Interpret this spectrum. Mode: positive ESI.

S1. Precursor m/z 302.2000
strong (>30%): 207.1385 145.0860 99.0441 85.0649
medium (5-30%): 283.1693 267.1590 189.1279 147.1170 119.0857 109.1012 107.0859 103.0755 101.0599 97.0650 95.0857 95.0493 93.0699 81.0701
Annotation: Low-mass fragments fit 109.1012 C8H13+, 107.0859 C8H11+, 101.0599 C5H9O2+, 99.0441 C5H7O2+, 97.0650 C6H9O+, 95.0857 C7H11+, 95.0493 C6H7O+, 93.0699 C7H9+, 85.0649 C5H9O+, 81.0701 C6H9+. No confident formula. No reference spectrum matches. Retention time: 205 s.

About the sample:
Species: Homo sapiens
Acquired on: Q Exactive
Study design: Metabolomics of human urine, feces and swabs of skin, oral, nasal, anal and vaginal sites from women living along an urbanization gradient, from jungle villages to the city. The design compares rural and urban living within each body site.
Method: C18 positive ESI, Q Exactive
Extract: ethanol-water (9:1)
Clinical group: healthy
Material: oral cavity
Dataset: Amerindians UrbanizationGradient
